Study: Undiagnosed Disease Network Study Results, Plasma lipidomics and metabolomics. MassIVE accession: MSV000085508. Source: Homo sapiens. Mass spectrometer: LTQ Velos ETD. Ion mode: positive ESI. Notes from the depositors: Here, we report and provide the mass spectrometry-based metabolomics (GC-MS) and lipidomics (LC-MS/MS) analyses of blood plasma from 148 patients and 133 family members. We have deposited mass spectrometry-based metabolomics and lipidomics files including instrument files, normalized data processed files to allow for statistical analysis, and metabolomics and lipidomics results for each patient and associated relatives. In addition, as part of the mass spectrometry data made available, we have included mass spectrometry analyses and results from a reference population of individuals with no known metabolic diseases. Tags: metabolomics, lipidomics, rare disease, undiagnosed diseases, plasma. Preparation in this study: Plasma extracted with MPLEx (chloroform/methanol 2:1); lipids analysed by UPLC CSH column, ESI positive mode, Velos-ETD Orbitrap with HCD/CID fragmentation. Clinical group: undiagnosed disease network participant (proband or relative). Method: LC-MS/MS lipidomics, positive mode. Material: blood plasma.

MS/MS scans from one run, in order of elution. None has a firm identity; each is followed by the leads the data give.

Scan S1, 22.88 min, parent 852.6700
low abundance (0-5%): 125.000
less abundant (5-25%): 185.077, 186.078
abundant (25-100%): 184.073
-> A weak lead: PC O-42:5, C50H92NO7P, [M+H]+. What was isolated is the M+2 isotope of that ion. Confidence 0.51.

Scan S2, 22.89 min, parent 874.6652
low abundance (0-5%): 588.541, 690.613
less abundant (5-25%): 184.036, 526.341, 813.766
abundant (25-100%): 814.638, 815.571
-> Ion formula probably C52H93NO7P+. A better scan would help confirm this. Much of the strong signal is not assigned to this ion.

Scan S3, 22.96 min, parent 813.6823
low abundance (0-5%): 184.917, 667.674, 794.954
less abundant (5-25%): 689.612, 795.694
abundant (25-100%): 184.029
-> Ion formula probably C47H94N2O6P+.

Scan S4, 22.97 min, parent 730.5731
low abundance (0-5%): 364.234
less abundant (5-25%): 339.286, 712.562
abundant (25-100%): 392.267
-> Ion formula probably C41H81NO7P+. Confidence 0.75.
Peak assignments: 712.562 C41H79NO6P+ (H2O lost)

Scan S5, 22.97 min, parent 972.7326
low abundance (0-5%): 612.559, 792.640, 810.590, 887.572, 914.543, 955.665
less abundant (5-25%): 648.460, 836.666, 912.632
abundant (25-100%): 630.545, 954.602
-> Ion formula C54H102NO13+; adduct and structure open. A better scan would help confirm this. Much of the strong signal is not assigned to this ion.

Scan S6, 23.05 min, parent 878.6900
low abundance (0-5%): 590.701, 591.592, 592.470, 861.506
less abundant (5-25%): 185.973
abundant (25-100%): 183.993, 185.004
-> Ion formula probably C52H95NO7P+. What was isolated is the M+2 isotope of that ion. Confidence 0.56.

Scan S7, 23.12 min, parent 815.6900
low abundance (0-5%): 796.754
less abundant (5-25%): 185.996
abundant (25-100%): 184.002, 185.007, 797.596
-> Ion formula probably C47H94N2O6P+. What was isolated is the M+2 isotope of that ion.

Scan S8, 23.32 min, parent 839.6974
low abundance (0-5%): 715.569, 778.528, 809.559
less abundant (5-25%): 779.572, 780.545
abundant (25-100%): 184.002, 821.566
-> Ion formula probably C49H96N2O6P+. A better scan would help confirm this.

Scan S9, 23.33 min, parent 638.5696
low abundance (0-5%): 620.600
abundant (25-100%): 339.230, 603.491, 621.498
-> Ion formula probably C39H76NO5+. Much of the strong signal is not assigned to this ion.

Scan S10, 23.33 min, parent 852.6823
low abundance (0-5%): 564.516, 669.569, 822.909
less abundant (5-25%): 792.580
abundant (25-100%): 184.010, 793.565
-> Ion formula probably C50H95NO7P+. A better scan would help confirm this. Much of the strong signal is not assigned to this ion.

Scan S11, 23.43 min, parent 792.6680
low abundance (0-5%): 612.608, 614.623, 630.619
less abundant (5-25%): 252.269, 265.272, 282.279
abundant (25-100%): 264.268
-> Likely the lipid HexCer 42:2;O2 (C48H91NO8, [M+H-H2O]+). Confidence 0.82.
Peak assignments: 614.623 C42H80NO+; 282.279 C18H36NO+; 264.268 C18H34N+; 252.269 C17H34N+

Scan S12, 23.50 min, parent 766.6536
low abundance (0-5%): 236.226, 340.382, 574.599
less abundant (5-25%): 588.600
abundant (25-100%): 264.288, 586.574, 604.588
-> Ion formula C46H88NO7+; adduct and structure open. A better scan would help confirm this.

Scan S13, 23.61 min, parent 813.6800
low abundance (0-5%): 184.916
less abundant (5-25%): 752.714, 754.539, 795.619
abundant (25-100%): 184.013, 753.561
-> Ion formula probably C47H94N2O6P+. A better scan would help confirm this. Confidence 0.72.

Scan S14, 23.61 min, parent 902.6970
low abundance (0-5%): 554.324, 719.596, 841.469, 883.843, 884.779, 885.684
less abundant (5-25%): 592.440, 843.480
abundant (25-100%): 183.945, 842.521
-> Ion formula probably C54H97NO7P+. A better scan would help confirm this. Much of the strong signal is not assigned to this ion.

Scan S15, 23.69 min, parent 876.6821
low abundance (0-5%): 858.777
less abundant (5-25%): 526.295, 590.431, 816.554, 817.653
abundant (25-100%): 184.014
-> Ion formula probably C52H95NO7P+. A better scan would help confirm this. Confidence 0.75.
Peak assignments: 590.431 C35H61NO4P+

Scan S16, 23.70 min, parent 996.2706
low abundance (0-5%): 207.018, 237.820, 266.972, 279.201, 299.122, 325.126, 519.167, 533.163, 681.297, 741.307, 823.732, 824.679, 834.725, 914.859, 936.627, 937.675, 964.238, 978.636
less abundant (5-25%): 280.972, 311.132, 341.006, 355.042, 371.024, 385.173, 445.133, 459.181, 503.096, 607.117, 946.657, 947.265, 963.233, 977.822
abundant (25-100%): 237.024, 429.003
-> Reads as siloxane background ion. A better scan would help confirm this. Confidence 0.93.
